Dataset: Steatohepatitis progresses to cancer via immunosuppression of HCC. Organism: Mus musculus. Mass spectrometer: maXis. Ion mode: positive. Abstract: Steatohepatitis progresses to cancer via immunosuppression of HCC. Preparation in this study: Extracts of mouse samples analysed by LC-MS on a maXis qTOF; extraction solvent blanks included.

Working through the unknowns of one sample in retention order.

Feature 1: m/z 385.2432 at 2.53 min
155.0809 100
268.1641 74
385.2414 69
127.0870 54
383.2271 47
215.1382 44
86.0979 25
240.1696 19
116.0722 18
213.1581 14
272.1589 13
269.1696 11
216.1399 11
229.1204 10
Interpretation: Small ions: 127.0870 C6H11N2O+.

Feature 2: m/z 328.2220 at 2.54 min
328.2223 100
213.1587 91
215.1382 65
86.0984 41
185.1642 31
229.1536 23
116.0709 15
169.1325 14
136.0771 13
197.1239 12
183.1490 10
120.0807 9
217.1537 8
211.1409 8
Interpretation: Composition C16H30N3O4+; not identified further. A better scan would help confirm this.

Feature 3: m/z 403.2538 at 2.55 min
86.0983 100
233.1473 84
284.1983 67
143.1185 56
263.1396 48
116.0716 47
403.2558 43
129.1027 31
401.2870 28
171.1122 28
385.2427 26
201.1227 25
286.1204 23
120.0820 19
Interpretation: Tentative composition C18H35N4O6+. A better scan would help confirm this.

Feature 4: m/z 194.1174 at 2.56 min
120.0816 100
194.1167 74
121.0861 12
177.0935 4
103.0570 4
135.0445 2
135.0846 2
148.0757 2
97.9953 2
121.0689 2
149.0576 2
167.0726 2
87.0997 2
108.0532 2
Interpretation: C11H16NO2+; most likely C11H15NO2 as [M+H]+. No structure assigned. A better scan would help confirm this. (p = 0.86).
Peak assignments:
m/z 120.0816 C8H10N+ (loss of C3H6O2)
m/z 194.1167 C11H16NO2+ precursor

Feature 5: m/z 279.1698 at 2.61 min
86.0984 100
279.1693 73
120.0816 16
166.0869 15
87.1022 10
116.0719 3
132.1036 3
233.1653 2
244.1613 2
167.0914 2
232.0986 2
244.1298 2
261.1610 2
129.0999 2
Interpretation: Composition C15H23N2O3+; not identified further. A better scan would help confirm this. Some main peaks are unassigned, so the spectrum may be mixed.

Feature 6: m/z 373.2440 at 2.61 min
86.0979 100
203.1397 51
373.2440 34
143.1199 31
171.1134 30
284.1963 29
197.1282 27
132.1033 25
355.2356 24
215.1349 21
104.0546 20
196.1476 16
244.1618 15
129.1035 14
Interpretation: Tentative composition C17H33N4O5+.

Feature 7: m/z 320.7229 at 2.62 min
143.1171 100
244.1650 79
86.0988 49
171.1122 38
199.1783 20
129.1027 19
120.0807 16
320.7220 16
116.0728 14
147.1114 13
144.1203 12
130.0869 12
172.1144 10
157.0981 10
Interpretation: Small ions: 120.0807 C8H10N+. Commonly read as 120.0807 (phenylalanine immonium), though other structures fit.

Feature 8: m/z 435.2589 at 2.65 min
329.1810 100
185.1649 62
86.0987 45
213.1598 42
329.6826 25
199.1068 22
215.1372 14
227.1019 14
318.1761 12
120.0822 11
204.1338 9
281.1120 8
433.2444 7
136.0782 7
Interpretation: Tentative composition C22H35N4O5+. A better scan would help confirm this. (p = 0.78).
Peak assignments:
m/z 185.1649 C10H21N2O+
m/z 204.1338 C8H18N3O3+
m/z 213.1598 C11H21N2O2+
m/z 227.1019 C10H15N2O4+
m/z 329.1810 C14H25N4O5+

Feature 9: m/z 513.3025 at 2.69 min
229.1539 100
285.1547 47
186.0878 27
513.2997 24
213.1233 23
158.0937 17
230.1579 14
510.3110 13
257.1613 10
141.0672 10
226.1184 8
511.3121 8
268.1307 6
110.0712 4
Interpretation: C23H41N6O7+; most likely C23H40N6O7 as [M+H]+. No structure assigned. (p = 0.71).
Peak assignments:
m/z 110.0712 C5H8N3+
m/z 186.0878 C7H12N3O3+
m/z 213.1233 C10H17N2O3+
m/z 226.1184 C10H16N3O3+
m/z 229.1539 C11H21N2O3+
m/z 257.1613 C11H21N4O3+
m/z 285.1547 C12H21N4O4+
m/z 513.2997 C23H41N6O7+ precursor

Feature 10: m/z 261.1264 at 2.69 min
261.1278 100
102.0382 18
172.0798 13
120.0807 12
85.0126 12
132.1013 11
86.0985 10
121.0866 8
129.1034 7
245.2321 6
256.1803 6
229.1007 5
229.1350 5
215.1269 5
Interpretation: Tentative composition C11H21N2O3S+. A better scan would help confirm this.

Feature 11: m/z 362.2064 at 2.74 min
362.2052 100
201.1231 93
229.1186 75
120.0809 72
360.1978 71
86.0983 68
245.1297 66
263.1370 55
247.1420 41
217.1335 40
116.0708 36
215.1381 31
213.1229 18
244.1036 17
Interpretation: Formula candidates: C19H28N3O4+ (51% of fragment height). Small ions: 120.0809 C8H10N+, 116.0708 C5H10NO2+. Commonly read as 120.0809 (phenylalanine immonium), though other structures fit.

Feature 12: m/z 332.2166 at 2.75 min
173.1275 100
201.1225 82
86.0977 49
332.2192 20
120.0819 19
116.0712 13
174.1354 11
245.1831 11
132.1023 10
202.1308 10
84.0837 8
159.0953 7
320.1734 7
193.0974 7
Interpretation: Tentative composition C15H30N3O5+. A better scan would help confirm this.

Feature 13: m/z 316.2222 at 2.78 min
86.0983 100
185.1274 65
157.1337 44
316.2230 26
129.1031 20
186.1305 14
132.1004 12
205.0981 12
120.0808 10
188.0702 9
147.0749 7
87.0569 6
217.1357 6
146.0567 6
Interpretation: Tentative composition C15H30N3O4+. A better scan would help confirm this.

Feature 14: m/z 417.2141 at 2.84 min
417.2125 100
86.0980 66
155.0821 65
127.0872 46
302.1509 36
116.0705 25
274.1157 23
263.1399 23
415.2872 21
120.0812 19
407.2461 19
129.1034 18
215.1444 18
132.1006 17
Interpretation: C21H29N4O5+; most likely C21H28N4O5 as [M+H]+. No structure assigned. A better scan would help confirm this. (p = 0.73).
Peak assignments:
m/z 116.0705 C5H10NO2+
m/z 120.0812 C8H10N+
m/z 127.0872 C6H11N2O+
m/z 155.0821 C7H11N2O2+
m/z 263.1399 C14H19N2O3+
m/z 302.1509 C16H20N3O3+
m/z 417.2125 C21H29N4O5+ precursor
Ranked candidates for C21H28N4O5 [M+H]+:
NCC(=O)N1CCCC1C(=O)NC(Cc1ccccc1)C(=O)N1CCCC1C(=O)O (in silico): 0.12
not listed: 0.88

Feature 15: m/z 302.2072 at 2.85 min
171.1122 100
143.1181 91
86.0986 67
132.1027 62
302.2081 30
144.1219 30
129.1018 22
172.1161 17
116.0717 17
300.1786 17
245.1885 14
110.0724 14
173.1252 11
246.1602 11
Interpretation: Tentative composition C14H28N3O4+. A better scan would help confirm this. (p = 0.78).
Peak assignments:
m/z 129.1018 C6H13N2O+
m/z 132.1027 C6H14NO2+
m/z 143.1181 C7H15N2O+
m/z 171.1122 C8H15N2O2+
m/z 302.2081 C14H28N3O4+ precursor
Ranked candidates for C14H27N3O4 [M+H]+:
Gly-Leu-Leu, CC(C)CC(NC(=O)C(CC(C)C)NC(=O)CN)C(=O)O: 0.15
Gly-Ile-Leu, CCC(C)C(NC(=O)CN)C(=O)NC(CC(C)C)C(=O)O: 0.08
Gly-Leu-Ile, CCC(C)C(NC(=O)C(CC(C)C)NC(=O)CN)C(=O)O: 0.06
Gly-Ile-Ile, CCC(C)C(NC(=O)C(NC(=O)CN)C(C)CC)C(=O)O: 0.04
CC(C)CC(N)C(=O)NCC(=O)NC(CC(C)C)C(=O)O: 0.04
not listed: 0.63

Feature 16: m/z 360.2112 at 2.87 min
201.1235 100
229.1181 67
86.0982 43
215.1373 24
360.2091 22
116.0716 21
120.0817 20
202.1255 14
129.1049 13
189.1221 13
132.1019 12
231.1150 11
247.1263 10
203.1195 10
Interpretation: C16H30N3O6+; most likely C16H29N3O6 as [M+H]+. No structure assigned. A better scan would help confirm this. (p = 0.72).
Peak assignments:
m/z 116.0716 C5H10NO2+
m/z 120.0817 C8H10N+
m/z 132.1019 C6H14NO2+
m/z 201.1235 C9H17N2O3+
m/z 229.1181 C10H17N2O4+
m/z 360.2091 C16H30N3O6+ precursor
Ranked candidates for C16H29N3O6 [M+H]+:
Leu-Asp-Leu, CC(C)CC(N)C(=O)NC(CC(=O)O)C(=O)NC(CC(C)C)C(=O)O: 0.12
Asp-Ile-Ile, CCC(C)C(NC(=O)C(NC(=O)C(N)CC(=O)O)C(C)CC)C(=O)O: 0.09
Leu-Asp-Ile, CCC(C)C(NC(=O)C(CC(=O)O)NC(=O)C(N)CC(C)C)C(=O)O: 0.09
Ile-Asp-Ile, CCC(C)C(N)C(=O)NC(CC(=O)O)C(=O)NC(C(=O)O)C(C)CC: 0.06
Asp-Leu-Ile, CCC(C)C(NC(=O)C(CC(C)C)NC(=O)C(N)CC(=O)O)C(=O)O: 0.04
not listed: 0.60

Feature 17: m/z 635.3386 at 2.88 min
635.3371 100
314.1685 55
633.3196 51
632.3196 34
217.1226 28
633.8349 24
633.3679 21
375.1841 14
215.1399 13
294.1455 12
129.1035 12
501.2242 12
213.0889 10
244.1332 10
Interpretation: Tentative composition C30H47N6O9+. A better scan would help confirm this. (p = 0.73).
Peak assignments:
m/z 213.0889 C10H9N6+
m/z 215.1399 C10H19N2O3+
m/z 217.1226 C14H17O2+
m/z 244.1332 C15H18NO2+
m/z 294.1455 C14H20N3O4+
m/z 375.1841 C10H27N6O9+
m/z 501.2242 C26H33N2O8+
m/z 635.3371 C30H47N6O9+ precursor

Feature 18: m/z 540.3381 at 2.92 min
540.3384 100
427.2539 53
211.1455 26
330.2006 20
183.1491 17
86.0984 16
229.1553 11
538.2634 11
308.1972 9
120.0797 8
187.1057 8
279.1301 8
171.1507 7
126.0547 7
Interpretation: Tentative composition C26H46N5O7+. (p = 0.58).
Peak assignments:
m/z 126.0547 C6H8NO2+
m/z 183.1491 C10H19N2O+
m/z 229.1553 C11H21N2O3+
m/z 279.1301 C9H19N4O6+
m/z 308.1972 C16H26N3O3+
m/z 427.2539 C20H35N4O6+
m/z 540.3384 C26H46N5O7+ precursor
Ranked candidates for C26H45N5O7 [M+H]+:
CCC(C)C(N)C(=O)N1CCCC1C(=O)N1CCCC1C(=O)NC(C(=O)NC(C(=O)O)C(C)O)C(C)CC (in silico): 0.11
CCC(C)C(N)C(=O)N1CCCC1C(=O)N1CCCC1C(=O)NC(CC(C)C)C(=O)NC(C(=O)O)C(C)O: 0.07
not listed: 0.82

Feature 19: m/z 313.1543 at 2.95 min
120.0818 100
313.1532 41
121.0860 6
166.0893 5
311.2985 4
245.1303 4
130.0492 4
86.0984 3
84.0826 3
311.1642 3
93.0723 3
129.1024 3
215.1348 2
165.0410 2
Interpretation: Tentatively Phe-Phe, NC(Cc1ccccc1)C(=O)NC(Cc1ccccc1)C(=O)O or a related isomer (C18H20N2O3, [M+H]+). A better scan would help confirm this. (p = 0.54).
Peak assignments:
m/z 120.0818 C8H10N+
m/z 313.1532 C18H21N2O3+ precursor
Ranked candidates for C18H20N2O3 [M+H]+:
Phe-Phe, NC(Cc1ccccc1)C(=O)NC(Cc1ccccc1)C(=O)O: 0.54
not listed: 0.46

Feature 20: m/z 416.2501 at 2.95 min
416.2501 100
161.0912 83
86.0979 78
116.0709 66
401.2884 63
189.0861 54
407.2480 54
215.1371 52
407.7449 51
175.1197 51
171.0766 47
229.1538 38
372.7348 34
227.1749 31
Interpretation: Small ions: 171.0766 C7H11N2O3+, 116.0709 C5H10NO2+.

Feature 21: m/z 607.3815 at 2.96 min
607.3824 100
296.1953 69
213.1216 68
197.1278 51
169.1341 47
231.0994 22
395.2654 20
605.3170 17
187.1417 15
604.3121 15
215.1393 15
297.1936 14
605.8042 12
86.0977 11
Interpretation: Tentative composition C30H51N6O7+. (p = 0.56).
Peak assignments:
m/z 169.1341 C9H17N2O+
m/z 197.1278 C10H17N2O2+
m/z 213.1216 C8H15N5O2+•
m/z 215.1393 C10H19N2O3+
m/z 231.0994 C10H11N6O+
m/z 395.2654 C20H35N4O4+
m/z 607.3824 C30H51N6O7+ precursor
Ranked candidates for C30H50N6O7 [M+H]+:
CC(C)C(NC(=O)C1CCCN1)C(=O)NC(C(=O)NC(C(=O)N1CCCC1C(=O)N1CCCC1C(=O)O)C(C)C)C(C)C: 0.32
not listed: 0.68

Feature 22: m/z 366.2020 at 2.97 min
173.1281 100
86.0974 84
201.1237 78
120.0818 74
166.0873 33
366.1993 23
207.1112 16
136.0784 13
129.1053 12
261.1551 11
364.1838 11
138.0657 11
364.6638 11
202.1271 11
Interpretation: C18H28N3O5+; most likely C18H27N3O5 as [M+H]+. No structure assigned. (p = 0.78).
Peak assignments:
m/z 86.0974 C5H12N+
m/z 120.0818 C8H10N+
m/z 138.0657 C6H8N3O+
m/z 166.0873 C9H12NO2+
m/z 173.1281 C8H17N2O2+
m/z 201.1237 C9H17N2O3+
m/z 366.1993 C18H28N3O5+ precursor
Ranked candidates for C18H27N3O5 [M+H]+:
Leu-Ser-Phe, CC(C)CC(N)C(=O)NC(CO)C(=O)NC(Cc1ccccc1)C(=O)O: 0.15
Ser-Leu-Phe, CC(C)CC(NC(=O)C(N)CO)C(=O)NC(Cc1ccccc1)C(=O)O: 0.13
Ser-Ile-Phe, CCC(C)C(NC(=O)C(N)CO)C(=O)NC(Cc1ccccc1)C(=O)O: 0.11
Thr-Val-Phe, CC(C)C(NC(=O)C(N)C(C)O)C(=O)NC(Cc1ccccc1)C(=O)O: 0.05
CC(C)CC(NC(=O)C(O)CN)C(=O)NC(Cc1ccccc1)C(=O)O: 0.05
not listed: 0.51

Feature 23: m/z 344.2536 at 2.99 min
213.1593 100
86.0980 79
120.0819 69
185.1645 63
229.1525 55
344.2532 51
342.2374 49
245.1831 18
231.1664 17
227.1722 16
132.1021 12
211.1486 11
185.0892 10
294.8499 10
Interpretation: Composition C17H34N3O4+; not identified further. A better scan would help confirm this.

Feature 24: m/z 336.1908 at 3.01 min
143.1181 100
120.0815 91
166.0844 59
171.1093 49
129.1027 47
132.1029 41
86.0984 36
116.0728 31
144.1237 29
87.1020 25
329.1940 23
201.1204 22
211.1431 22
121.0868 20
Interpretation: C17H26N3O4+; most likely C17H25N3O4 as [M+H]+. No structure assigned.

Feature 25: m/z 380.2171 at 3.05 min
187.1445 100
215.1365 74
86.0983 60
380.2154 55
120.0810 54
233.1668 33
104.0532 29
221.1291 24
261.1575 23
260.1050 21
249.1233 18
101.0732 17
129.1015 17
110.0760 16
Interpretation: Small ions: 120.0810 C8H10N+. Commonly read as 120.0810 (phenylalanine immonium), though other structures fit.

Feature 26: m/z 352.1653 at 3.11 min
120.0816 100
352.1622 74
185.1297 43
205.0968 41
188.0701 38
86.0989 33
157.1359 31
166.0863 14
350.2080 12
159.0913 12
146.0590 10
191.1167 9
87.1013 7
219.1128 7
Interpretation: Small ions: 159.0913 C10H11N2+, 120.0816 C8H10N+. Commonly read as 120.0816 (phenylalanine immonium), though other structures fit.

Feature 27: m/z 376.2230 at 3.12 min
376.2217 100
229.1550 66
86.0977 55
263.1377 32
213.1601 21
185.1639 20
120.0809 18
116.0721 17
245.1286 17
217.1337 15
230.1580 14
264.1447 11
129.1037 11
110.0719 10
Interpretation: Tentative composition C20H30N3O4+.

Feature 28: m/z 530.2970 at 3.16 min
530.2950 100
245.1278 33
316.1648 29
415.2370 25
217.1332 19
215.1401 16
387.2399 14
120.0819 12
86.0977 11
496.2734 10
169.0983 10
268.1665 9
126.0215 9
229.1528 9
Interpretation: C27H40N5O6+; most likely C27H39N5O6 as [M+H]+. No structure assigned. (p = 0.73).
Peak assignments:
m/z 169.0983 C8H13N2O2+
m/z 215.1401 C10H19N2O3+
m/z 217.1332 C13H17N2O+
m/z 245.1278 C14H17N2O2+
m/z 268.1665 C13H22N3O3+
m/z 316.1648 C17H22N3O3+
m/z 387.2399 C21H31N4O3+
m/z 530.2950 C27H40N5O6+ precursor
Ranked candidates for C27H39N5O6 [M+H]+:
CC(NC(=O)C1CCCN1C(=O)C(N)Cc1ccccc1)C(=O)NC(C(=O)N1CCCC1C(=O)O)C(C)C (in silico): 0.12
not listed: 0.88

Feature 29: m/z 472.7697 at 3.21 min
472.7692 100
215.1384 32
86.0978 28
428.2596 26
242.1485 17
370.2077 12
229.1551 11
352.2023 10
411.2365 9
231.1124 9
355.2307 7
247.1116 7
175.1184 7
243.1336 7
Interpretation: No annotation.
